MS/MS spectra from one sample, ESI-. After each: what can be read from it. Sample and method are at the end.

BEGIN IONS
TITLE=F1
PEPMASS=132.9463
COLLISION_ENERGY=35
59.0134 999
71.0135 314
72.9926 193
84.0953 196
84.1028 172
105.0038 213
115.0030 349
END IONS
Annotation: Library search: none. Formula: undetermined. Eluted at 544 s.

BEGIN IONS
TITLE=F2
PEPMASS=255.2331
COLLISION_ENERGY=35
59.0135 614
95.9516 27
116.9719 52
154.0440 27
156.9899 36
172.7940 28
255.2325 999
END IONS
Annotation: Ion C16H31O2-, likely [M-H]- of C16H32O2; structure open. (p = 0.79). Eluted at 546 s.
Structure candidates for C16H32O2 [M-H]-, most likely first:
  0.35 Palmitic acid, CCCCCCCCCCCCCCCC(=O)O
  0.11 Tetradecyl acetate, CCCCCCCCCCCCCCOC(C)=O
  0.54 none of these
Peak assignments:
  59.0135 C2H3O2-
  255.2325 C16H31O2- precursor

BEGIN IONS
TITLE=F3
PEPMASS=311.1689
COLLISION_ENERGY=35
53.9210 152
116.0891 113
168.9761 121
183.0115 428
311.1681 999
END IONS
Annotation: Ion formula probably C17H27O3S-. A better scan would help confirm this. (p = 0.78). Eluted at 544 s.
Peak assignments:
  183.0115 C8H7O3S-
  311.1681 C17H27O3S- precursor

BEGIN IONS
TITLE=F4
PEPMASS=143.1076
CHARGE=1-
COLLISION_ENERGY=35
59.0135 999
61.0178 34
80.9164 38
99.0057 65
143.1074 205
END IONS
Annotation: Ion C8H15O2-, likely [M-H]- of C8H16O2; structure open. (p = 0.79). Eluted at 545 s.
Structure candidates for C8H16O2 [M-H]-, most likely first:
  0.33 octanoate, CCCCCCCC(=O)O
  0.04 Hexyl acetate, CCCCCCOC(C)=O
  0.63 none of these
Peak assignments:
  59.0135 C2H3O2-
  143.1074 C8H15O2- precursor

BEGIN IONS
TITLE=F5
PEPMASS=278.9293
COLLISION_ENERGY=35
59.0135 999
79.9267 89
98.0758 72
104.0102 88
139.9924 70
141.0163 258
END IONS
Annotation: Reads as salt cluster ion (C4H6O8ClNaK-). A better scan would help confirm this. (p = 0.94). Eluted at 545 s.

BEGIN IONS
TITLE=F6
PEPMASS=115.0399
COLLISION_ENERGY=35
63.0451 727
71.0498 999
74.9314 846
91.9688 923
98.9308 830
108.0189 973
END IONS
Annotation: Composition C5H7O3-; not identified further. A better scan would help confirm this. Some main peaks are unassigned, so the spectrum may be mixed. The spectrum may be mixed. Eluted at 543 s.

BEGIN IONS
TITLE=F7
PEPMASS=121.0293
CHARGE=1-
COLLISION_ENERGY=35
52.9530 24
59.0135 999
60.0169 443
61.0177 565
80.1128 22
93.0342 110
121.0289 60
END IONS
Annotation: Ion C7H5O2-, likely [M-H]- of C7H6O2; structure open. Eluted at 547 s.

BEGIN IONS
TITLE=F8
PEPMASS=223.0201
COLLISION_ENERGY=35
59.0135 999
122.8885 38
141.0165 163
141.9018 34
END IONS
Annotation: Reads as salt cluster ion (C6H9O6Na2-). A better scan would help confirm this. (p = 0.95). Eluted at 545 s.

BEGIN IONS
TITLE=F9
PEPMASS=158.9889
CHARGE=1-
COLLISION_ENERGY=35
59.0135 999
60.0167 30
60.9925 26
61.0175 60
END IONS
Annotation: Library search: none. Ranked ion formulas (unconfirmed): C3H8ClO3S- 0.13. Eluted at 544 s.

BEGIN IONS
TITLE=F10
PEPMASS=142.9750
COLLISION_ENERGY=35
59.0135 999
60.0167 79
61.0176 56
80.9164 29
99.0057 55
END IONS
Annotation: Ion formula probably C2H4ClO5-. Another ion of the same compound would help confirm this. (p = 0.54) The spectrum may be mixed. Eluted at 547 s.

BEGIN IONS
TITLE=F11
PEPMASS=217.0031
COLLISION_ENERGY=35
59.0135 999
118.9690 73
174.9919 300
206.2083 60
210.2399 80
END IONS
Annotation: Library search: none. Ranked ion formulas (unconfirmed): C4H11O6P2- 0.12. Neutral losses: C2H2O to 174.9919. Eluted at 547 s.

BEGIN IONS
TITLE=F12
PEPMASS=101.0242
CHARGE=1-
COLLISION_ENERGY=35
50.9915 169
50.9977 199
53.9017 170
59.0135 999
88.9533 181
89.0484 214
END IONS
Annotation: Composition C4H5O3-; not identified further. A better scan would help confirm this. (p = 0.97). Eluted at 545 s.
Peak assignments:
  59.0135 C2H3O2-

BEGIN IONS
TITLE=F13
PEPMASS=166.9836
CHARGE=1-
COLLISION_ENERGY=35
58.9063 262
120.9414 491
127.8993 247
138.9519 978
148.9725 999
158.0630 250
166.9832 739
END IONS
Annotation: Likely inorganic or metal-containing ion. A better scan would help confirm this. (p = 0.78). Eluted at 544 s.

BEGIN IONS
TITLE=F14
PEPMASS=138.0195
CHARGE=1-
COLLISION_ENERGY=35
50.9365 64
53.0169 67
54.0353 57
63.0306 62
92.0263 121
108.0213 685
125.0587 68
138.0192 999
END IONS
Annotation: Tentatively 4-Nitrophenol, O=[N+]([O-])c1ccc(O)cc1 (C6H5NO3, [M-H]-). Eluted at 543 s.

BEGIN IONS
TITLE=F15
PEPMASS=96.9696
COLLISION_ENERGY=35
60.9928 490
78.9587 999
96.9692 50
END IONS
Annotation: Ion CH2ClO3-, likely [M-H]- of CH3ClO3; structure open. A better scan would help confirm this. (p = 0.79). Eluted at 547 s.
Structure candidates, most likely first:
  0.34 chloromethanetriol, OC(O)(O)Cl as [M-H]-
  0.07 Carbonic acid, O=C(O)O as [M+Cl]-
  0.59 none of these
Peak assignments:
  60.9928 CHO3-
  78.9587 CClO2-
  96.9692 CH2ClO3- precursor

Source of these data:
Species: Vibrio cholerae
Instrument: Thermo Fusion Orbitrap
Material: bacterial cells
Strain: N16961 background
Method: hilic neg
Sample: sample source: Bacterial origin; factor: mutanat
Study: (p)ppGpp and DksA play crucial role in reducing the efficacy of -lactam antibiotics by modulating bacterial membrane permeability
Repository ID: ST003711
